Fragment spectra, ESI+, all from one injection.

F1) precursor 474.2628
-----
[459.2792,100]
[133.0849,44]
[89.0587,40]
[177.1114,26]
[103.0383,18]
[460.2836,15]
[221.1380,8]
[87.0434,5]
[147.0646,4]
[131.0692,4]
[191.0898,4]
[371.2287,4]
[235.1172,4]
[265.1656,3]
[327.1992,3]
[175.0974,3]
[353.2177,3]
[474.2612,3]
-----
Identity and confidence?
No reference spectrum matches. Formula: undetermined. By mass alone: 103.0383 C4H7O3+, 89.0587 C4H9O2+, 87.0434 C4H7O2+. RT = 2.7 min

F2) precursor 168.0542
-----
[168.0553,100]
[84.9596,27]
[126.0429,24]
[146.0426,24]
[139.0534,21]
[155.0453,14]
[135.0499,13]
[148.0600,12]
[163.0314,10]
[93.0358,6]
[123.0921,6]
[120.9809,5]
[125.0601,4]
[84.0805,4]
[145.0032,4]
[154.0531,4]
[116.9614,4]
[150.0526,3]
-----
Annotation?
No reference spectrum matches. Formula: undetermined. Mass differences fit C2H2O to 126.0429. RT = 2.1 min

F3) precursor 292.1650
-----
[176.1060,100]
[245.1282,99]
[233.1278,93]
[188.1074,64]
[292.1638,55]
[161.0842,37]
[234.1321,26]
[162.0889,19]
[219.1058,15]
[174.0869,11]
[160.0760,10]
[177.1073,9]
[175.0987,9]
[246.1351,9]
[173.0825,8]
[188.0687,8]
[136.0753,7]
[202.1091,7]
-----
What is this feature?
[M+H]+ of C15H21N3O3; best candidate, uncertain: Eseridine, CNC(=O)Oc1ccc2c(c1)C1(C)CCN(C)OC1N2C. RT = 2.6 min.
Structure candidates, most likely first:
0.58 Eseridine, CNC(=O)Oc1ccc2c(c1)C1(C)CCN(C)OC1N2C as [M+H]+
0.14 CNC(=O)Oc1ccc2c(c1)C1(C)CC[N+](C)(O)C1N2C as [M]+
0.09 CNC(=O)Oc1ccc2c(c1)N(C)C1(C)ON(C)CCC21 as [M+H]+
0.19 other
Assigned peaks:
136.0753 C8H10NO+ (loss of C7H12N2O2)
160.0760 C10H10NO+ (loss of C5H12N2O2)
174.0869 C6H12N3O3+ (loss of C9H10)
176.1060 C11H14NO+ (loss of C4H8N2O2)
188.0687 C11H10NO2+ (loss of C4H12N2O)
188.1074 C12H14NO+ (loss of C3H8N2O2)
233.1278 C13H17N2O2+ (loss of C2H5NO)
245.1282 C14H17N2O2+ (loss of CH5NO)
292.1638 C15H22N3O3+ precursor

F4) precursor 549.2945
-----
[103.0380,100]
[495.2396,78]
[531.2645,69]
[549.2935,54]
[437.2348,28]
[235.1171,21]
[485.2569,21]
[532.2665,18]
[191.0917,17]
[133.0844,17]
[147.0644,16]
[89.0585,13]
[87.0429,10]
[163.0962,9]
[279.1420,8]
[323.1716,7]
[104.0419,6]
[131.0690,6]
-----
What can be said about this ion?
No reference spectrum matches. Candidate ion formulas, none certain: C29H45N2O6S+ (97% of fragment height). By mass alone: 103.0380 C4H7O3+, 89.0585 C4H9O2+, 87.0429 C4H7O2+. RT = 2.8 min

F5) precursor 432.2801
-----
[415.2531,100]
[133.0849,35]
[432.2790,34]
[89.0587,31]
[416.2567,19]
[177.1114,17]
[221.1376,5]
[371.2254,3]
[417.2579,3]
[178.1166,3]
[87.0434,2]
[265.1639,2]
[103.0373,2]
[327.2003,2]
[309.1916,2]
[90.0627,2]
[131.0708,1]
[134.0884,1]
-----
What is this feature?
[M+NH4]+ of C18H38O10, probably Nonaethylene glycol, OCCOCCOCCOCCOCCOCCOCCOCCOCCO. RT = 2.6 min.
Structure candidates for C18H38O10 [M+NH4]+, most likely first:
0.87 Nonaethylene glycol, OCCOCCOCCOCCOCCOCCOCCOCCOCCO
0.13 other
Assigned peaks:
89.0587 C4H9O2+ (piece *CCOCCO)
133.0849 C6H13O3+ (piece *CCOCCOCCO)
177.1114 C8H17O4+ (piece *CCOCCOCCOCCO)
221.1376 C10H21O5+ (piece *CCOCCOCCOCCOCCO)
415.2531 C18H39O10+ (loss of NH3)
432.2790 C18H42NO10+ precursor

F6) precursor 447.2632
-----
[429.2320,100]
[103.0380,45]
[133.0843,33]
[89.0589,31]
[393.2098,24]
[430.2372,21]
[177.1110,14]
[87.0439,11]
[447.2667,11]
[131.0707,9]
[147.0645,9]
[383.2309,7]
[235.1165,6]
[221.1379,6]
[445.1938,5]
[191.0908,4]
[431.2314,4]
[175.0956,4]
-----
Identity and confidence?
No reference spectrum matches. Formula: undetermined. By mass alone: 103.0380 C4H7O3+, 89.0589 C4H9O2+, 87.0439 C4H7O2+. RT = 2.6 min

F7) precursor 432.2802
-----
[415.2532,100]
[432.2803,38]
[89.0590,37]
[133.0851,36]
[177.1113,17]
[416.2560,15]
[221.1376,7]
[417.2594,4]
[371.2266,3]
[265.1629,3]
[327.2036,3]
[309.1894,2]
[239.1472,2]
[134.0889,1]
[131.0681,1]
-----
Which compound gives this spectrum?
[M+NH4]+ of C18H38O10, probably Nonaethylene glycol, OCCOCCOCCOCCOCCOCCOCCOCCOCCO. Likely class: Organooxygen compounds. RT = 2.6 min.
Structure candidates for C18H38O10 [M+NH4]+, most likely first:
0.87 Nonaethylene glycol, OCCOCCOCCOCCOCCOCCOCCOCCOCCO
0.13 other
Assigned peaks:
89.0590 C4H9O2+ (piece *CCOCCO)
133.0851 C6H13O3+ (piece *CCOCCOCCO)
177.1113 C8H17O4+ (piece *CCOCCOCCOCCO)
221.1376 C10H21O5+ (piece *CCOCCOCCOCCOCCO)
415.2532 C18H39O10+ (loss of NH3)
432.2803 C18H42NO10+ precursor

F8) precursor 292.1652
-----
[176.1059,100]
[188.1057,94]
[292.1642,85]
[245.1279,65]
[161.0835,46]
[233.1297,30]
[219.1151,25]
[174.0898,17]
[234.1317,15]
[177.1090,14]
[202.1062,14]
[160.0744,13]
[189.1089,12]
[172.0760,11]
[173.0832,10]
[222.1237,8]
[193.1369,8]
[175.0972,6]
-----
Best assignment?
[M+H]+ of C15H21N3O3; best candidate, uncertain: Eseridine, CNC(=O)Oc1ccc2c(c1)C1(C)CCN(C)OC1N2C. Likely class: Indoles and derivatives. RT = 2.5 min.
Structure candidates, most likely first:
0.56 Eseridine, CNC(=O)Oc1ccc2c(c1)C1(C)CCN(C)OC1N2C as [M+H]+
0.14 CNC(=O)Oc1ccc2c(c1)C1(C)CC[N+](C)(O)C1N2C as [M]+
0.09 CNC(=O)Oc1ccc2c(c1)N(C)C1(C)ON(C)CCC21 as [M+H]+
0.21 other
Assigned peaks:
160.0744 C10H10NO+ (loss of C5H12N2O2)
161.0835 C10H11NO+•
172.0760 C11H10NO+ (loss of C4H12N2O2)
174.0898 C11H12NO+ (loss of C4H10N2O2)
176.1059 C11H14NO+ (loss of C4H8N2O2)
188.1057 C12H14NO+ (loss of C3H8N2O2)
245.1279 C14H17N2O2+ (loss of CH5NO)
292.1642 C15H22N3O3+ precursor

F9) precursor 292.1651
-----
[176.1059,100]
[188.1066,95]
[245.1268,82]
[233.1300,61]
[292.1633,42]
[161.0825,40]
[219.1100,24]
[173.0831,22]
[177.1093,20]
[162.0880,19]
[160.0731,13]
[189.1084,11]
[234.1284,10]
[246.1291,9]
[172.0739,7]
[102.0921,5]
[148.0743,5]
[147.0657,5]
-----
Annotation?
[M+H]+ of C15H21N3O3; best candidate, uncertain: Eseridine, CNC(=O)Oc1ccc2c(c1)C1(C)CCN(C)OC1N2C. Likely class: Indoles and derivatives. RT = 2.5 min.
Structure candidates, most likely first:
0.58 Eseridine, CNC(=O)Oc1ccc2c(c1)C1(C)CCN(C)OC1N2C as [M+H]+
0.14 CNC(=O)Oc1ccc2c(c1)C1(C)CC[N+](C)(O)C1N2C as [M]+
0.09 CNC(=O)Oc1ccc2c(c1)N(C)C1(C)ON(C)CCC21 as [M+H]+
0.19 other
Assigned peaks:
148.0743 C9H10NO+ (loss of C6H12N2O2)
161.0825 C10H11NO+•
172.0739 C11H10NO+ (loss of C4H12N2O2)
173.0831 C11H11NO+•
176.1059 C11H14NO+ (loss of C4H8N2O2)
188.1066 C12H14NO+ (loss of C3H8N2O2)
245.1268 C14H17N2O2+ (loss of CH5NO)
292.1633 C15H22N3O3+ precursor

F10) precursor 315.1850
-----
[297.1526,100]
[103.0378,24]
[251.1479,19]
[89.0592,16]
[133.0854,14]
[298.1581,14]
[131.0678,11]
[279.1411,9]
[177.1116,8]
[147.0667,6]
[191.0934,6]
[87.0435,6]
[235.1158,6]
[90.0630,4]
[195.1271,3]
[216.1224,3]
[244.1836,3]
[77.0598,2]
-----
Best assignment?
Likely magnesium adduct ion: MgC15H31O3S+. RT = 2.1 min

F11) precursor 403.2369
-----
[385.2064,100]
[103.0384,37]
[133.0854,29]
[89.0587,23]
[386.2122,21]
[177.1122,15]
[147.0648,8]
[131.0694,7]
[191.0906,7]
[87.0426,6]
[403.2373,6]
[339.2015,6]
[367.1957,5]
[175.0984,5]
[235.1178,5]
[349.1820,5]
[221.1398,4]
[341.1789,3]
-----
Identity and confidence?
Likely magnesium adduct ion: MgC14H36N4O6Na+. RT = 2.5 min

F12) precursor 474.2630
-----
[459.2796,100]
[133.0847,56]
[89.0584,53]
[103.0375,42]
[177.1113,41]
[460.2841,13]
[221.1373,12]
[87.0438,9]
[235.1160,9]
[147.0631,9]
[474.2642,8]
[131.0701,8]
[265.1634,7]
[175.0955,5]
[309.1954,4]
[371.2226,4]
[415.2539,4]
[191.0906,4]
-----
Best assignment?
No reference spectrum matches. Formula: undetermined. By mass alone: 131.0701 C6H11O3+, 103.0375 C4H7O3+, 89.0584 C4H9O2+, 87.0438 C4H7O2+. RT = 2.7 min

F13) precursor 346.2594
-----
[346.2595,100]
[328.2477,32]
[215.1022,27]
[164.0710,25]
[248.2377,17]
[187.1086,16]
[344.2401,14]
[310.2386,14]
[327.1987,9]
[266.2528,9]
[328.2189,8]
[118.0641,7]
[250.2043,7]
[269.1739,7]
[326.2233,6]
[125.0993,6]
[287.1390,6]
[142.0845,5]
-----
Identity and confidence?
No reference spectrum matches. Formula: undetermined. Mass differences fit H2O to 328.2477, 2 H2O to 310.2386. By mass alone: 118.0641 C8H8N+. RT = 2.4 min

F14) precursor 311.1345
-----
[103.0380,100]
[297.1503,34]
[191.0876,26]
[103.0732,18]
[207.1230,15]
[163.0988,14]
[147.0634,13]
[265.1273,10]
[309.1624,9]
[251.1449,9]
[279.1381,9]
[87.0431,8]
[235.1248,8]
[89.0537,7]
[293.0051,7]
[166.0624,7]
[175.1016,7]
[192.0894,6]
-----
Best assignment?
Best ion formula, uncertain: C12H23O9+. This scan alone may not settle the call. RT = 2.1 min.
Assigned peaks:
87.0431 C4H7O2+
103.0380 C4H7O3+
147.0634 C6H11O4+ (loss of C6H12O5)
207.1230 C9H19O5+ (loss of C3H4O4)
265.1273 C11H21O7+ (loss of CH2O2)

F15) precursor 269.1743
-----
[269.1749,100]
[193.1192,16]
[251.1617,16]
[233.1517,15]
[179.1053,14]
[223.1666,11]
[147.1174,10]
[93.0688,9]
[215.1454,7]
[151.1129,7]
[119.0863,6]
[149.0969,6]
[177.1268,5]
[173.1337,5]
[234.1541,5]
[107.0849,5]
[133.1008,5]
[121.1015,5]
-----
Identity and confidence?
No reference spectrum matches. Formula: undetermined. Mass differences fit H2O to 251.1617, 2 H2O to 233.1517. By mass alone: 133.1008 C10H13+, 121.1015 C9H13+, 107.0849 C8H11+, 93.0688 C7H9+. RT = 2.4 min

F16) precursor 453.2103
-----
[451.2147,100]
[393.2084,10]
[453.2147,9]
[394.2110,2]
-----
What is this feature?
Best ion formula, uncertain: C18H38KO10+. This ion alone may not settle the call. Some main peaks are unassigned, so the spectrum may be mixed. RT = 2.6 min

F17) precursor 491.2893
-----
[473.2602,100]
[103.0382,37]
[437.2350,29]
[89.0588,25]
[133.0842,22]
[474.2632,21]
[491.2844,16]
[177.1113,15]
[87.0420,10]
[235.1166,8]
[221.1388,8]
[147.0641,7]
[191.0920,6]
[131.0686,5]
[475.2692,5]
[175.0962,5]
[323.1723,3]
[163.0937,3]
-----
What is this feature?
Best ion formula, uncertain: C28H44O5P+. The call may need more than this one scan. RT = 2.7 min

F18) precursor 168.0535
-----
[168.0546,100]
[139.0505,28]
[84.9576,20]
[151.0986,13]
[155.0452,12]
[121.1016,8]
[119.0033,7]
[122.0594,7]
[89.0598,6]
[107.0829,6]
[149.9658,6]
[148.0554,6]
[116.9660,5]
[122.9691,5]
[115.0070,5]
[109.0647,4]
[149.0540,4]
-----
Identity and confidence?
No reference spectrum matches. Formula: undetermined. By mass alone: 89.0598 C4H9O2+. RT = 2.1 min

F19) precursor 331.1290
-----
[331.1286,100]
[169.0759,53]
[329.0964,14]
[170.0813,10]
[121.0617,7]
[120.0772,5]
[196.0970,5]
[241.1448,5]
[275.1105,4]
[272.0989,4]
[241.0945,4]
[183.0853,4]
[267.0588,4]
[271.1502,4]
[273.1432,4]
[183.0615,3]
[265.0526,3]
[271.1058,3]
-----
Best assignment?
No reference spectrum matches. Formula: undetermined. Mass differences fit C6H10O5 to 169.0759. RT = 2.3 min

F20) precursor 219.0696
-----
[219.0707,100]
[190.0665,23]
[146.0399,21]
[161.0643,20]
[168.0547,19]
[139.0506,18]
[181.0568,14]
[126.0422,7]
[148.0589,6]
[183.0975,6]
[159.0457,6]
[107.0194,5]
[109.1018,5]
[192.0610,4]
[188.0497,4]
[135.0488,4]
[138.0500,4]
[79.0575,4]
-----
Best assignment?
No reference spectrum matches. Formula: undetermined. By mass alone: 109.1018 C8H13+. RT = 2.5 min

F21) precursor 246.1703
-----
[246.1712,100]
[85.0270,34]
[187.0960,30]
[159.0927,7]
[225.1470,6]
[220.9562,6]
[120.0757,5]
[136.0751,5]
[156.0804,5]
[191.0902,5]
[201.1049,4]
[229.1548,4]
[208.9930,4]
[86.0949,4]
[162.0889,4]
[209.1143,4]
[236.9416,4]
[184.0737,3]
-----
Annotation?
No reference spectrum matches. Candidate ion formulas, none certain: C12H24NO4+ (36% of fragment height). Mass differences fit C3H9N to 187.0960. By mass alone: 86.0949 C5H12N+. RT = 2.0 min

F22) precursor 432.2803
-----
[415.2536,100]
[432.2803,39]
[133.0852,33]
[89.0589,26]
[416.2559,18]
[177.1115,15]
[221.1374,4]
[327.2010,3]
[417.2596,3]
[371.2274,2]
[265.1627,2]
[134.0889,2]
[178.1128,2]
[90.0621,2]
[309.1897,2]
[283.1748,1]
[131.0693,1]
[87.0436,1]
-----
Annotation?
[M+NH4]+ of C18H38O10, probably Nonaethylene glycol, OCCOCCOCCOCCOCCOCCOCCOCCOCCO. Likely class: Organooxygen compounds. RT = 2.6 min.
Structure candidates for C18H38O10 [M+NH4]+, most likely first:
0.87 Nonaethylene glycol, OCCOCCOCCOCCOCCOCCOCCOCCOCCO
0.13 other
Assigned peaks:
89.0589 C4H9O2+ (piece *CCOCCO)
133.0852 C6H13O3+ (piece *CCOCCOCCO)
177.1115 C8H17O4+ (piece *CCOCCOCCOCCO)
221.1374 C10H21O5+ (piece *CCOCCOCCOCCOCCO)
415.2536 C18H39O10+ (loss of NH3)
432.2803 C18H42NO10+ precursor

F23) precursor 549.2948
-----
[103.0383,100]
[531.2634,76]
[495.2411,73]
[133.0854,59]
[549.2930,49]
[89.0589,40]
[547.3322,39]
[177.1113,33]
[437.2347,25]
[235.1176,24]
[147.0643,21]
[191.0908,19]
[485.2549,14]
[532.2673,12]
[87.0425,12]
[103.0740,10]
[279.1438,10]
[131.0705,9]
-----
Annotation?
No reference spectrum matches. Formula: undetermined. By mass alone: 103.0383 C4H7O3+, 89.0589 C4H9O2+, 87.0425 C4H7O2+. RT = 2.8 min

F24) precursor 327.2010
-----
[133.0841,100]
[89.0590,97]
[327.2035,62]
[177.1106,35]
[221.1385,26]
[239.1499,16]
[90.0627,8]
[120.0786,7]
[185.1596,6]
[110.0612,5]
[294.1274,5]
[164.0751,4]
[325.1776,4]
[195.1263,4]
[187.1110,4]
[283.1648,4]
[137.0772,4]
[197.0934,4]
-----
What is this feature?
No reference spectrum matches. Candidate ion formulas, none certain: C14H31O8+ (50% of fragment height). If right, neutral C14H30O8, [M+H]+. Under C14H31O8+: fragment formulas: 221.1385 C10H21O5+, 177.1106 C8H17O4+, 133.0841 C6H13O3+, 89.0590 C4H9O2+. RT = 2.3 min

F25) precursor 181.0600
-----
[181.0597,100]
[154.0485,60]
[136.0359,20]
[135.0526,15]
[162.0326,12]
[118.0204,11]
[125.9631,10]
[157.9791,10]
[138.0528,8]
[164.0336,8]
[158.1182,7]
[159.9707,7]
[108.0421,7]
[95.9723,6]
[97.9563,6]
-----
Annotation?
Likely formula C8H8N2O3 ([M+H]+, ion C8H9N2O3+). RT = 2.1 min

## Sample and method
Organism: Homo sapiens
MS platform: maXis
Preparation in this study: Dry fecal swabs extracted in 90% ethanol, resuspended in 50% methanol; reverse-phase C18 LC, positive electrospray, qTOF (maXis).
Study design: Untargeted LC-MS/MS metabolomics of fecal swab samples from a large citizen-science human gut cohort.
Clinical group: unhealthy (not otherwise specified)
Material: feces
Extract: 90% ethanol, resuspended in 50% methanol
Study: AmericanGut3K dataset
Keywords: Fecal
